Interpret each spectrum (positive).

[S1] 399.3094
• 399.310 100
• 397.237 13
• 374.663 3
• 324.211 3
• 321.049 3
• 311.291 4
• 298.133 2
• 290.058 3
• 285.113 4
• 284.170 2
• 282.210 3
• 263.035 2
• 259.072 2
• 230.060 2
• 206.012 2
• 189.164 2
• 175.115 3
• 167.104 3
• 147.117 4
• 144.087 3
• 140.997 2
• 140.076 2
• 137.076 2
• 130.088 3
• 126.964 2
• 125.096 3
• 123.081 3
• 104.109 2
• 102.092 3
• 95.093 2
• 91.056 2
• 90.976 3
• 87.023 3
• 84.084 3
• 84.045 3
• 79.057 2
Fragments with one fitting formula: 104.109 C5H14NO+, 84.045 C4H6NO+. Observed at 7.8 min.

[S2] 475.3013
• 419.238 9 "C24H36O4P+ loss of C4H8"
• 364.177 26
• 363.175 92 "C20H28O4P+ loss of C8H16"
• 308.116 16
• 307.112 100 "C16H20O4P+ loss of C12H24"
• 253.053 5
• 252.053 15
• 251.050 97
• 147.119 5
Ion C28H44O4P+, likely [M+H]+ of C28H43O4P; structure open. Class: Organic phosphoric acids and derivatives. Confidence 0.89. Observed at 8.6 min.
Chance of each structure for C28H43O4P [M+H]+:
bis(2,4-ditert-butylphenyl) hydrogen phosphate, CC(C)(C)c1ccc(OP(=O)(O)Oc2ccc(C(C)(C)C)cc2C(C)(C)C)c(C(C)(C)C)c1, p=0.30
bis(2,6-ditert-butylphenyl) hydrogen phosphate, CC(C)(C)c1cccc(C(C)(C)C)c1OP(=O)(O)Oc1c(C(C)(C)C)cccc1C(C)(C)C, p=0.07
CC(C)(C)CC(C)(C)c1ccc(OP(=O)(O)Oc2ccc(C(C)(C)CC(C)(C)C)cc2)cc1, p=0.04
bis(3,5-ditert-butylphenyl) hydrogen phosphate, CC(C)(C)c1cc(OP(=O)(O)Oc2cc(C(C)(C)C)cc(C(C)(C)C)c2)cc(C(C)(C)C)c1, p=0.03
not listed, p=0.56

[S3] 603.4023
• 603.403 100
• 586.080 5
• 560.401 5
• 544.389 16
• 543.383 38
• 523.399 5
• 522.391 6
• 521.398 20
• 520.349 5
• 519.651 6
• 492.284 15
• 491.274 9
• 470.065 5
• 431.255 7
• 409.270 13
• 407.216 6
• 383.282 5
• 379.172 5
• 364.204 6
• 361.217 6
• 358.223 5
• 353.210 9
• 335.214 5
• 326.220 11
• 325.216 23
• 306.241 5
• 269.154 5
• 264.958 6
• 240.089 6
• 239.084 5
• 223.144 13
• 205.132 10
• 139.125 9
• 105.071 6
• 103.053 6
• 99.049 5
Neutral losses: HNCO to 560.401, C2H4O2 to 543.383. Observed at 8.6 min.

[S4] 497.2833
• 497.283 100 "precursor"
• 495.373 2
• 495.311 1
• 495.242 3
• 484.272 1
• 457.331 2
• 443.220 1
• 442.225 11
• 441.219 29 "C24H35NaO4P+ loss of C4H8"
• 421.242 2
• 411.322 3
• 387.227 4
• 385.155 3 "C20H27NaO4P+ loss of C8H16"
• 336.227 3
• 335.221 21
• 330.956 2
• 310.013 2
• 309.124 3
• 299.202 3
• 284.265 2
• 283.266 2
• 281.190 2
• 256.924 2
• 256.109 1
• 254.144 2
• 253.197 2 "C19H25+"
• 252.125 1
• 235.053 3
• 225.124 5
• 218.226 1
• 207.141 1
• 184.892 2
• 139.008 1
• 109.102 2 "C8H13+"
• 109.082 1
• 78.930 1
Best ion formula, uncertain: C28H43NaO4P+. Another ion of the same compound would help confirm this. Confidence 0.78. Observed at 8.6 min.

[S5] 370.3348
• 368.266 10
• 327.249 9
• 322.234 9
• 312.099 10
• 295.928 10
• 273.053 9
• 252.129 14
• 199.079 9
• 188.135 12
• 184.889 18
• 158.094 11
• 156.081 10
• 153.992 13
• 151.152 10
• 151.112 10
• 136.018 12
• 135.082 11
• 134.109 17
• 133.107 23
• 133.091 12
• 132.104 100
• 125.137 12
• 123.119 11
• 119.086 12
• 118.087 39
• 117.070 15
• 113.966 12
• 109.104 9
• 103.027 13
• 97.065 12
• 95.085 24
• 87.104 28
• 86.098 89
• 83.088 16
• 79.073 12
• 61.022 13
Best ion formula, uncertain: C22H44NO3+. Observed at 8.6 min.

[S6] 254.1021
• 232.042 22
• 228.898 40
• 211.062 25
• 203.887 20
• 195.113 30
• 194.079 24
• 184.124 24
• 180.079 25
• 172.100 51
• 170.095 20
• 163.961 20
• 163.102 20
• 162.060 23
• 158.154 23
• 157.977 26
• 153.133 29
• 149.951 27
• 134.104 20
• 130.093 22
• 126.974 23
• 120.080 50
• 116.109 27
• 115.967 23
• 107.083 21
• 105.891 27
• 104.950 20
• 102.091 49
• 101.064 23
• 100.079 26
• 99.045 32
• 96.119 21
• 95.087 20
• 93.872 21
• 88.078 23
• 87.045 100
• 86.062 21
Fragments with one fitting formula: 116.109 C6H14NO+, 95.087 C7H11+, 87.045 C4H7O2+. Observed at 8.2 min.

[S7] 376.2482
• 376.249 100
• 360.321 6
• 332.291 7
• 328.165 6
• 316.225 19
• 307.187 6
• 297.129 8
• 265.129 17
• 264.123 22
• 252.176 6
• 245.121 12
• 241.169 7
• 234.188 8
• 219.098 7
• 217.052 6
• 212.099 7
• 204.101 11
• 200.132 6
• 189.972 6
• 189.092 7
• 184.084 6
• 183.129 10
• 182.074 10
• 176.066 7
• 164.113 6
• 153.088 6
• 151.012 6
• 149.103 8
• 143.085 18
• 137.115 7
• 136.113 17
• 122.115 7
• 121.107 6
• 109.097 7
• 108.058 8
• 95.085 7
Best ion formula, uncertain: C22H34NO4+. Observed at 7.7 min.

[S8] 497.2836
• 497.283 100 "precursor"
• 495.249 2
• 459.226 1
• 449.294 1
• 443.225 2
• 442.222 14
• 441.219 26 "C24H35NaO4P+ loss of C4H8"
• 437.245 1
• 411.319 4
• 388.871 1
• 387.225 2
• 385.156 3 "C20H27NaO4P+ loss of C8H16"
• 383.261 1
• 377.078 1
• 366.183 1
• 336.227 2
• 335.302 1
• 335.223 6
• 328.997 1
• 310.962 1
• 281.188 1
• 254.953 2
• 236.133 2
• 233.906 1
• 229.158 1
• 225.126 4
• 197.126 1
• 179.120 2
• 137.112 1
Best ion formula, uncertain: C28H43NaO4P+. Another ion of the same compound would help confirm this. Confidence 0.65. Observed at 8.7 min.

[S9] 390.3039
• 354.040 9
• 349.154 7
• 346.766 7
• 318.221 7
• 309.134 7
• 279.230 7 "C18H31O2+ loss of C6H9NO"
• 275.248 7
• 266.257 6
• 259.089 6
• 249.121 8
• 237.133 7
• 223.118 7
• 204.085 7
• 186.039 7
• 184.891 10
• 167.095 6
• 166.088 49 "C9H12NO2+"
• 159.073 7
• 155.987 7
• 149.096 6 "C10H13O+"
• 149.020 7
• 144.114 7
• 144.056 6
• 137.100 7
• 132.059 13
• 131.051 13 "C9H7O+"
• 121.085 14
• 120.082 100 "C8H10N+"
• 113.060 8 "C6H9O2+"
• 109.102 16 "C8H13+"
• 107.058 10
• 106.968 6
• 104.058 7
• 103.054 16 "C8H7+"
• 85.102 8 "C6H13+"
• 82.947 7
Tentatively Phe-C15:0, CCCCCCCCCCCCCCC(=O)NC(Cc1ccccc1)C(=O)O or a related isomer (C24H39NO3, [M+H]+). Class: Carboxylic acids and derivatives. Confidence 0.58. Observed at 8.1 min.
Chance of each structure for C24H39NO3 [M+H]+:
Phe-C15:0, CCCCCCCCCCCCCCC(=O)NC(Cc1ccccc1)C(=O)O, p=0.10
not listed, p=0.90

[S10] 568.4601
• 568.460 40 "precursor"
• 394.368 6 "C25H48NO2+ loss of C8H14O4"
• 369.358 31
• 368.354 100 "C23H46NO2+"
• 312.298 9
• 311.296 41 "C20H39O2+"
• 123.118 19 "C9H15+"
• 102.092 18 "C5H12NO+"
Ion C33H62NO6+, likely [M+H]+ of C33H61NO6; structure open. Confidence 0.88. Observed at 7.9 min.
Chance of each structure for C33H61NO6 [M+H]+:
CCCCCCCCCCCCCCCCCC(=O)OCCN1C(C)(C)CC(OC(=O)CCC(=O)O)CC1(C)C (in silico), p=0.22
not listed, p=0.78

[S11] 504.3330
• 504.334 100 "precursor"
• 502.316 28
• 501.381 7
• 501.345 9
• 499.211 6
• 445.313 16
• 444.310 49 "C25H43NNaO4+ loss of C2H4O2"
• 393.207 8
• 392.209 26 "C19H31NNaO6+ loss of C8H16"
• 391.192 12
• 390.190 19 "C19H29NNaO6+ loss of C8H18"
• 388.243 11 "C21H35NNaO4+ loss of C6H12O2"
• 332.185 25 "C17H27NNaO4+ loss of C10H20O2"
• 330.172 9 "C17H25NNaO4+ loss of C10H22O2"
• 303.156 6 "C16H24NaO4+"
• 254.140 21 "C13H20NO4+"
• 250.140 7 "C12H21NNaO3+"
• 250.117 5
• 249.110 23
• 248.099 6
• 247.095 7
• 237.126 7
• 236.134 25
• 235.120 7
• 234.128 7
• 218.121 12
• 216.104 7 "C13H14NO2+"
• 209.134 7 "C16H17+"
• 208.135 16 "C12H18NO2+"
• 205.115 8
• 191.132 6
• 190.123 20 "C12H16NO+"
• 183.063 6
• 179.069 10
• 172.101 8
• 163.115 17
Ion C27H47NNaO6+, likely [M+Na]+ of C27H47NO6; structure open. This scan alone may not settle the call. Confidence 0.81. Observed at 8.5 min.

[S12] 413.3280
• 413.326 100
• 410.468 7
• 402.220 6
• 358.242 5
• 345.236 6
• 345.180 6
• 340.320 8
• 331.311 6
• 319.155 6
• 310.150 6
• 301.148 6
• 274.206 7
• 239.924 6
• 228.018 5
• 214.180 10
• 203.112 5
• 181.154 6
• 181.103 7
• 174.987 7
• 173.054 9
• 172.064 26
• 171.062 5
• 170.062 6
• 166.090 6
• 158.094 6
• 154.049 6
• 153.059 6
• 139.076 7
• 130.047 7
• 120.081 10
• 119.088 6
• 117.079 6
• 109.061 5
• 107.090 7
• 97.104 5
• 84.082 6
Fragments with one fitting formula: 173.054 C6H9N2O4+, 84.082 C5H10N+. Observed at 8.4 min.

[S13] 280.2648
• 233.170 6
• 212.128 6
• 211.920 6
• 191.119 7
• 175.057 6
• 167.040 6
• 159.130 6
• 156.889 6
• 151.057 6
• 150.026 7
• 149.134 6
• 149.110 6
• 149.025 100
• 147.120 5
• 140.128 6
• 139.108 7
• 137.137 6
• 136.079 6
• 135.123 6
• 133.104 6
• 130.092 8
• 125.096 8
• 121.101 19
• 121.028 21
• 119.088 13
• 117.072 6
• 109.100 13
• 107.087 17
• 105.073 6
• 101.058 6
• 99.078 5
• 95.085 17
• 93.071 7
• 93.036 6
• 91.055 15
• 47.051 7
Best ion formula, uncertain: C18H34NO+. Observed at 7.7 min.

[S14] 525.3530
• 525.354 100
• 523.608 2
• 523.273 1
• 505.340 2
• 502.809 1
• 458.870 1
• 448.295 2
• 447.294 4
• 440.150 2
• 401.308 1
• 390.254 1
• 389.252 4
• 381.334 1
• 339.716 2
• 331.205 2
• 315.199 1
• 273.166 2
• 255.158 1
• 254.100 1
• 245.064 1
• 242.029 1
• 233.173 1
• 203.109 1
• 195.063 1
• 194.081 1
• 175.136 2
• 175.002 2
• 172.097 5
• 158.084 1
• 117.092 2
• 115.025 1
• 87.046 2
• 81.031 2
Fragments with one fitting formula: 87.046 C4H7O2+. Candidate ion formulas, none certain: C28H49N2O7+, score 0.13. Observed at 7.6 min.

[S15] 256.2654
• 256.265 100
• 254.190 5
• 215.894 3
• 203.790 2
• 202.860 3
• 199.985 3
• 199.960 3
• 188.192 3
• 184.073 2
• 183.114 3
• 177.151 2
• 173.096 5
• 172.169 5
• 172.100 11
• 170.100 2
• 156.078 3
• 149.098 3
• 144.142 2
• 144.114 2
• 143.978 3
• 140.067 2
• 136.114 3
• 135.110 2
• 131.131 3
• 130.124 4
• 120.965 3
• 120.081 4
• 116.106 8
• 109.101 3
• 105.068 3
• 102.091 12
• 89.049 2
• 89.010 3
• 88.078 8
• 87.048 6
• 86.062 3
Fragments with one fitting formula: 88.078 C4H10NO+, 86.062 C4H8NO+. Observed at 8.1 min.

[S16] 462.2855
• 462.284 100 "precursor"
• 405.316 6
• 403.270 6
• 402.265 31 "C24H36NO4+ loss of C2H4O2"
• 393.213 6
• 378.169 7
• 351.158 8
• 351.050 6
• 350.159 20 "C18H24NO6+ loss of C8H16"
• 312.300 6
• 295.107 6
• 290.138 8 "C16H20NO4+ loss of C10H20O2"
• 230.117 11 "C14H16NO2+"
• 226.146 22 "C12H20NO3+"
• 220.159 6
• 216.909 6
• 216.100 14
• 209.137 9
• 208.133 40 "C12H18NO2+"
• 208.066 6
• 197.123 6
• 185.045 6 "C8H9O5+"
• 183.151 6
• 182.130 17
• 181.122 54 "C11H17O2+"
• 164.937 12
• 164.144 9 "C11H18N+"
• 163.203 6
• 163.112 6 "C11H15O+"
• 149.854 6
• 137.095 5 "C9H13O+"
• 135.077 8
• 119.083 6
• 99.923 7
• 96.045 6 "C5H6NO+"
• 93.072 6
Best ion formula, uncertain: C26H40NO6+. Confidence 0.58. Observed at 7.6 min.

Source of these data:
Source given for the study: environmental samples
Mass spectrometer: maXis
Preparation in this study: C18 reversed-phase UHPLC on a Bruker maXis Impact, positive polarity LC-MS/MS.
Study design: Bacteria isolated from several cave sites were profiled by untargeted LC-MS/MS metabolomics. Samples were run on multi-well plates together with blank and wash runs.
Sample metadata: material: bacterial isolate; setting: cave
Title: Cave Bacteria Metabolic Profiling
